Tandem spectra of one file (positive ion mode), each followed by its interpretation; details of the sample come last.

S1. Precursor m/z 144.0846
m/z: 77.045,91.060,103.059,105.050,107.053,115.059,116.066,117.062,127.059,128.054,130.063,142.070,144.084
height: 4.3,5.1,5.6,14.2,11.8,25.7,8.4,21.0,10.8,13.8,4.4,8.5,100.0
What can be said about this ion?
Best ion formula, uncertain: C7H14NS+. A better scan would help confirm this. It comes off at 152 s.
Peak formulas, by exact mass: m/z 144.084 precursor; m/z 128.054 C6H10NS+ (CH4 lost); m/z 127.059 C7H11S+ (NH3 lost); m/z 115.059 C6H11S+ (CH3N lost); m/z 103.059 C5H11S+ (C2H3N lost); m/z 91.060 C4H11S+ (C3H3N lost)

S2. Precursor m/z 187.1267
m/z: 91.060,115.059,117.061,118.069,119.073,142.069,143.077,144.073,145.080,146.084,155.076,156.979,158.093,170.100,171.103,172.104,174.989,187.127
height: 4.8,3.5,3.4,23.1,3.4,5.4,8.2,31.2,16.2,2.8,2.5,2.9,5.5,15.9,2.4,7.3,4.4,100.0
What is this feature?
Candidate ion formulas, none certain: C9H19N2S+, score 0.71. The first would be C9H18N2S as [M+H]+. Assuming C9H19N2S+: assigned ions: 170.100 C9H16NS+, 145.080 C6H13N2S+, 142.069 C7H12NS+, 118.069 C5H12NS+, 115.059 C6H11S+. Mass differences fit NH3 to 170.100, C3H6 to 145.080, C2H7N to 142.069. It comes off at 145 s.

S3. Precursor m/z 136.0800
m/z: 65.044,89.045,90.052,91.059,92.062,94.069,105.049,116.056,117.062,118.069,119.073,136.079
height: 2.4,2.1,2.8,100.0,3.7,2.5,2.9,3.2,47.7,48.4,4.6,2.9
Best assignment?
Candidate ion formulas, none certain: C5H14NOS+, score 0.77. The first would be C5H13NOS as [M+H]+. Assuming C5H14NOS+: assigned ions: 118.069 C5H12NS+, 91.059 C4H11S+. Mass differences fit H2O to 118.069, CH3NO to 91.059. It comes off at 226 s.

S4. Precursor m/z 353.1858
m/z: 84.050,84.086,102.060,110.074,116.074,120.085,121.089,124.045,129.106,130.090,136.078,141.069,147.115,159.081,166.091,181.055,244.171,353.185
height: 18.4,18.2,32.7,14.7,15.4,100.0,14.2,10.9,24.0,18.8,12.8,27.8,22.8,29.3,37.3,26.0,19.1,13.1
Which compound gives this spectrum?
Best ion formula, uncertain: C21H25N2O3+. A better scan would help confirm this. Much of the strong signal is not assigned to this ion. It comes off at 155 s.

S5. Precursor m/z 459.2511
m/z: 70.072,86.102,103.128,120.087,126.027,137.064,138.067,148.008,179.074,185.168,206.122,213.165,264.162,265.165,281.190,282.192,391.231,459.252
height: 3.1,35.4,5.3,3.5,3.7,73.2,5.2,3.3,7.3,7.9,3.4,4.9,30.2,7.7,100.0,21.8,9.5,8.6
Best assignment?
C25H35N2O6+; most likely C25H34N2O6 as [M+H]+. No structure assigned. It comes off at 250 s.

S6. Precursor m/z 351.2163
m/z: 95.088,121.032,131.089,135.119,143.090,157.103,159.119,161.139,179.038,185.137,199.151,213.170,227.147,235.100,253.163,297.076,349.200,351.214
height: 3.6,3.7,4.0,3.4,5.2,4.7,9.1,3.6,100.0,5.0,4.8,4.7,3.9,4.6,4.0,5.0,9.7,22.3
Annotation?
Best ion formula, uncertain: C20H31O5+. A better scan would help confirm this. Much of the strong signal is not assigned to this ion. It comes off at 309 s.

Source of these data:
Sample origin: Mus musculus
Instrument: impact
This injection: latitude and longitude as deposited: 32.84 N, 117.26 W; method: LC-MS C18 positive ESI, maXis Impact; material: feces; treatment: uninfected control; extract: 50% methanol; health: healthy; time: day 24 post-infection; infection phase: post
Keywords: Chagas, fecal, Trypanosoma cruzi
Repository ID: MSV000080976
